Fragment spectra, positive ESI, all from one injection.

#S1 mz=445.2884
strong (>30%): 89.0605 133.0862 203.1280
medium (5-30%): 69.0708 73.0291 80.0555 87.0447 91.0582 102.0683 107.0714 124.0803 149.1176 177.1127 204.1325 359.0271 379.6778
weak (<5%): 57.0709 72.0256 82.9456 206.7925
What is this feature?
Unknown. Elutes at 38.5 min. CE 30.

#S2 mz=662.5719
strong (>30%): 57.0707 [C4H9+] 83.1150 91.0545 [C7H7+] 95.0858 [C7H11+] 105.0701 [C8H9+] 109.1022 [C8H13+] 132.0775 341.3046 342.3082 620.8138 634.5771 [C40H76NO4+ (loss of CO)]
What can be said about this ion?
Tentative composition C41H76NO5+. Elutes at 39.0 min. CE 30.

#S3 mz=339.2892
strong (>30%): 69.0705 [C5H9+] 83.0863 [C6H11+] 95.0858 [C7H11+] 97.1019 [C7H13+] 109.1019 [C8H13+] 121.1015 [C9H13+] 130.8455 139.0732 294.3007 339.2901 [C21H39O3+ (precursor)]
medium (5-30%): 91.0561
Which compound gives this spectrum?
The ion is C21H39O3+. Elutes at 38.7 min. CE 30.

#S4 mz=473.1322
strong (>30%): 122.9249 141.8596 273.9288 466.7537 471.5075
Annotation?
The ion is C21H26KN2O8+. Another ion of the same compound would help confirm this. Much of the strong signal is not assigned to this ion. Elutes at 38.7 min. CE 30.

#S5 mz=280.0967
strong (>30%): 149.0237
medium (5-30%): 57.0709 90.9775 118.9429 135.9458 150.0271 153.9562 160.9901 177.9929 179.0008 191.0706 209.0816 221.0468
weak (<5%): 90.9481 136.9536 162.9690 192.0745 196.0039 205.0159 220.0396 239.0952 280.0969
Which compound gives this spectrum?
Ranked ion formulas (unconfirmed): C17H14NO3+ (33% of fragment height). Top candidate: [M+H]+ of C17H13NO3. If C17H14NO3+: main product ions: 191.0706 C11H11O3+, 149.0237 C8H5O3+. Elutes at 38.7 min. CE 30.

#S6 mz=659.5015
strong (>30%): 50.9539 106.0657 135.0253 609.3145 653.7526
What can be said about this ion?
The ion is C39H72KO5+. Another ion of the same compound would help confirm this. Much of the strong signal is not assigned to this ion. Elutes at 38.8 min. CE 30.

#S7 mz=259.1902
strong (>30%): 101.0604 [C5H9O2+ (loss of C9H18O2)] 111.0447 [C6H7O2+ (loss of C8H20O2)] 129.0551 [C6H9O3+ (loss of C8H18O)] 147.0657 [C6H11O4+ (loss of C8H16)]
medium (5-30%): 55.0549 [C4H7+] 57.0708 [C4H9+] 113.0604 [C6H9O2+ (loss of C8H18O2)] 117.0229 122.9252 135.0332 148.0697 158.0495 167.0724 171.1020 [C9H15O3+ (loss of C5H12O)] 174.9850 175.0647 177.0800 185.1174 [C10H17O3+ (loss of C4H10O)] 189.1129 [C9H17O4+ (loss of C5H10)] 217.0320
weak (<5%): 83.0865 [C6H11+ (loss of C8H16O4)] 95.0862 [C7H11+ (loss of C7H16O4)] 121.1013 [C9H13+ (loss of C5H14O4)] 130.0740 139.9636
What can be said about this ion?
[M+H]+ of C14H26O4; best candidate, uncertain: dibutyladipate, CCCCOC(=O)CCCCC(=O)OCCCC. Elutes at 38.5 min. CE 30.
Chance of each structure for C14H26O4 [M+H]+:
dibutyladipate, CCCCOC(=O)CCCCC(=O)OCCCC: 0.54
Diisobutyl adipate, CC(C)COC(=O)CCCCC(=O)OCC(C)C: 0.19
none of these: 0.27

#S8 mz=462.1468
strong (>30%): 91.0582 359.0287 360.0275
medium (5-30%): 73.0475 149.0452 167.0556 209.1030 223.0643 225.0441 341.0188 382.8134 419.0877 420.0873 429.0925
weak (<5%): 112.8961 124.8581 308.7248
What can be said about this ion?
Reads as siloxane background ion. Elutes at 39.1 min. CE 30.

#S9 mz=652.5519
strong (>30%): 81.0709 [C6H9+] 83.0861 [C6H11+] 89.0603 95.0861 [C7H11+] 97.1015 [C7H13+] 121.1017 [C9H13+] 133.0862 353.2693 [C21H37O4+] 381.3000 [C23H41O4+]
medium (5-30%): 50.0108 67.0270 67.0549 [C5H7+] 69.0708 [C5H9+] 91.9298 109.1019 [C8H13+] 111.1176 [C8H15+] 135.1168 [C10H15+] 197.1163 199.7890 237.2221 [C16H29O+] 499.7431
What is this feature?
Tentative composition C39H74NO6+. Elutes at 38.5 min. CE 30.

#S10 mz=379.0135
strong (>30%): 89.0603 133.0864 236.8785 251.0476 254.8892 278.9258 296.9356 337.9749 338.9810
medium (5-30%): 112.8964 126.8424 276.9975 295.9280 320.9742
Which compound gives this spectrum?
Reads as inorganic or metal-containing ion. Elutes at 38.5 min. CE 30.

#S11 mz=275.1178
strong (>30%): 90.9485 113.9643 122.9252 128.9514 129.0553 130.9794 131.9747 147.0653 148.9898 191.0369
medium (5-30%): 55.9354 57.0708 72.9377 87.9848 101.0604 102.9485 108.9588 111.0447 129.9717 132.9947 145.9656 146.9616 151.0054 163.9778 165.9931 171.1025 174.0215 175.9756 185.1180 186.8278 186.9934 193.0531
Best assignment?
Probably not a sample metabolite as such: iron adduct ion, FeC11H25NO3+. Elutes at 38.6 min. CE 30.

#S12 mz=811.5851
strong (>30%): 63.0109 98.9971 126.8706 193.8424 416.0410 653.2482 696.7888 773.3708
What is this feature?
The ion is C48H84KO7+. Another ion of the same compound would help confirm this. Much of the strong signal is not assigned to this ion. Elutes at 38.8 min. CE 30.

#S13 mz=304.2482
strong (>30%): 111.1175 [C8H15+ (loss of C8H19NO4)]
medium (5-30%): 69.0708 [C5H9+] 112.1208 199.1698 [C12H23O2+ (loss of C4H11NO2)]
Best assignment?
[M+NH4]+ of C16H30O4, probably 2,2,4-Trimethyl-1,3-pentadienol diisobutyrate, CC(C)C(=O)OCC(C)(C)C(OC(=O)C(C)C)C(C)C. Elutes at 38.8 min. CE 30.
Chance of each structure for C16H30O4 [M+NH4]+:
2,2,4-Trimethyl-1,3-pentadienol diisobutyrate, CC(C)C(=O)OCC(C)(C)C(OC(=O)C(C)C)C(C)C: 0.87
(3-butanoyloxy-2,2,4-trimethylpentyl) butanoate, CCCC(=O)OCC(C)(C)C(OC(=O)CCC)C(C)C: 0.04
none of these: 0.09

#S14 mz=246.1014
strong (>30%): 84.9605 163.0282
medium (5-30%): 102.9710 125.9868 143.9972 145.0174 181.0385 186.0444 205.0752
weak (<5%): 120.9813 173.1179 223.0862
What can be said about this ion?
Probably not a sample metabolite as such: calcium adduct ion, CaC9H20NO4+. Elutes at 38.7 min. CE 30.

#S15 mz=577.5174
strong (>30%): 69.0704 [C5H9+] 71.0864 [C5H11+] 95.0861 [C7H11+] 109.1017 [C8H13+] 166.8177 431.7786
Identity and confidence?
Tentative composition C37H69O4+. Elutes at 38.5 min. CE 30.

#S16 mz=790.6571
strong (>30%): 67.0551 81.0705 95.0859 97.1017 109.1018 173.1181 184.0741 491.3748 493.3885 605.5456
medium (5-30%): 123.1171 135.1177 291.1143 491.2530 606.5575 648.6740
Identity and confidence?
No annotation. Elutes at 38.6 min. CE 30.

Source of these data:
Study organism: Reticulitermes speratus
MS platform: Q Exactive
Run details: tissue: Secondary queen midgut content; sex: female; organism: Reticulitermes speratus
Repository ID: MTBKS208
